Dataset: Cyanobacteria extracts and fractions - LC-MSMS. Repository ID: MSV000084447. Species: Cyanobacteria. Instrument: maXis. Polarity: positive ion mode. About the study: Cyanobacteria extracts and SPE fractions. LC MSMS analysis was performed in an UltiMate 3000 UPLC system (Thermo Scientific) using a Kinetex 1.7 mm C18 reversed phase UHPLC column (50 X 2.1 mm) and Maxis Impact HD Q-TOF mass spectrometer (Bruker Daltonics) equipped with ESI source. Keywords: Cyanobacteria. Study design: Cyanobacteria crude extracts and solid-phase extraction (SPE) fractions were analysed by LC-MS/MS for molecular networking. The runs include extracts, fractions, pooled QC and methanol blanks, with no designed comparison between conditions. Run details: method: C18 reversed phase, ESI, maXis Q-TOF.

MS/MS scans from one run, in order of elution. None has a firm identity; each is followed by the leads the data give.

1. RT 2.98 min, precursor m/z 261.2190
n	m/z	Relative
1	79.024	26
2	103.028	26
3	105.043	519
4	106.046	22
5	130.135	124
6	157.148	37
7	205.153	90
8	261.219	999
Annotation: Formula candidates: C13H29N2O3+, score 0.22. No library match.

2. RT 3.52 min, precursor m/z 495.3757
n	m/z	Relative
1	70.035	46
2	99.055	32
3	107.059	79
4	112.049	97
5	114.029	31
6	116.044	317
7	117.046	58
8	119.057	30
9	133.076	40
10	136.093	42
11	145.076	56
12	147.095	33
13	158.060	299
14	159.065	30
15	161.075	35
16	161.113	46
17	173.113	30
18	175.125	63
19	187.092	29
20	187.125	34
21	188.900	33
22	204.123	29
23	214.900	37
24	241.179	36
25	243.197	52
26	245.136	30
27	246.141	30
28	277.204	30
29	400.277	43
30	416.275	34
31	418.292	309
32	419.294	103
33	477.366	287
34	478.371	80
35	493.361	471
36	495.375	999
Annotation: Precursor loses H2O to 477.366. Formula: undetermined. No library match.

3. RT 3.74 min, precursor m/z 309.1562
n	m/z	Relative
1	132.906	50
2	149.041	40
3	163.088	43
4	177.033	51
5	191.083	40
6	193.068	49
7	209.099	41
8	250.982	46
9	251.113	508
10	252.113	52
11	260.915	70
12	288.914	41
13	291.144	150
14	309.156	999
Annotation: Precursor loses H2O to 291.144. Formula candidates: C14H21N4O4+, score 0.33. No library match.

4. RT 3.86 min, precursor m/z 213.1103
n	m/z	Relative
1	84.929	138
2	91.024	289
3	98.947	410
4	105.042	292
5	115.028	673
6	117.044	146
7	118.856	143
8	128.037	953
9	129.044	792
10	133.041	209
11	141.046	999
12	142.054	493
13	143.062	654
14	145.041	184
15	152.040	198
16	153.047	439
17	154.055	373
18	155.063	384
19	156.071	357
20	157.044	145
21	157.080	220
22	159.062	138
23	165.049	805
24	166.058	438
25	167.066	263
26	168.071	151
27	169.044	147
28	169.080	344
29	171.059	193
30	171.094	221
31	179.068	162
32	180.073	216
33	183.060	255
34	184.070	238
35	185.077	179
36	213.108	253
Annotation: Precursor loses C2H4 to 185.077. Formula: undetermined. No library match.

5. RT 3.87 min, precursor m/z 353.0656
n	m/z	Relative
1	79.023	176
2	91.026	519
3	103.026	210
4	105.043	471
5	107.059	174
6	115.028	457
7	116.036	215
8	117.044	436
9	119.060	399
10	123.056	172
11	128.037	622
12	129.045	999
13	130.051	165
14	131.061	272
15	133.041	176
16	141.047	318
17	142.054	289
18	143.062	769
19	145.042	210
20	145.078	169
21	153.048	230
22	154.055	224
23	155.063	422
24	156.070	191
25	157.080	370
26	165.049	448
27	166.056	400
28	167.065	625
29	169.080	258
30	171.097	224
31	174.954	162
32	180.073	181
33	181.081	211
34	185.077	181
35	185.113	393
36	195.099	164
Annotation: Formula candidates: C11H17N2O9S+, score 0.09. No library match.

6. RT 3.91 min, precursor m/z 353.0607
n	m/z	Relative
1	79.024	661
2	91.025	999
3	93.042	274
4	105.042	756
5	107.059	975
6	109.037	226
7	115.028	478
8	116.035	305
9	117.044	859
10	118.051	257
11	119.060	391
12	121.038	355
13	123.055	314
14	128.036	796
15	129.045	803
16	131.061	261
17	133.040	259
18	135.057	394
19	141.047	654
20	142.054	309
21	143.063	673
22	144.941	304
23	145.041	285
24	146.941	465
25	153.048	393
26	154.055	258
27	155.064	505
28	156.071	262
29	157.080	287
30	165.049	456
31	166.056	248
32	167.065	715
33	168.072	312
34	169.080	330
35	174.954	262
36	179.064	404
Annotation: Formula candidates: C18H13N2O4S+, score 0.18. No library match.

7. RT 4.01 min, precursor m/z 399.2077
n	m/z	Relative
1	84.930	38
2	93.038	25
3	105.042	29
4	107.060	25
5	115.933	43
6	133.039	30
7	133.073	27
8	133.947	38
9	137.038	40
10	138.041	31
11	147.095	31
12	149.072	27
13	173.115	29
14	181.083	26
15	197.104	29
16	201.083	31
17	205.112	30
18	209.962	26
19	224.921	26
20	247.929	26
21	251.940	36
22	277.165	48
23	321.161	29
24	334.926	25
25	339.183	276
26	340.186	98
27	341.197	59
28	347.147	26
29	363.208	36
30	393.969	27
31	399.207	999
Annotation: Precursor loses C2H4O2 to 339.183, C6H6 to 321.161. Formula: undetermined. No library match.

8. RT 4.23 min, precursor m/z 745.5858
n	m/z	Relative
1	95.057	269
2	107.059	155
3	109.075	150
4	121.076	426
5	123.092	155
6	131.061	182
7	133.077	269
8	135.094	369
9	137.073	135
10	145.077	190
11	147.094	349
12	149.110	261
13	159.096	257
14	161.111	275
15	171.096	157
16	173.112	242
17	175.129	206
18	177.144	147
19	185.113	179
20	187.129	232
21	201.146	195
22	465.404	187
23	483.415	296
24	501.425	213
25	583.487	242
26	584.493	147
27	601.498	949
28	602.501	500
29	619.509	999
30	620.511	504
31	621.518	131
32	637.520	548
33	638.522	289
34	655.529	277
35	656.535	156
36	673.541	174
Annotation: Formula: undetermined. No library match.

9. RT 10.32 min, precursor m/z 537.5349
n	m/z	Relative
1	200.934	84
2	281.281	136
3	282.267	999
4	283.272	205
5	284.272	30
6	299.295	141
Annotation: Formula candidates: C34H69N2O2+, score 0.19. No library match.
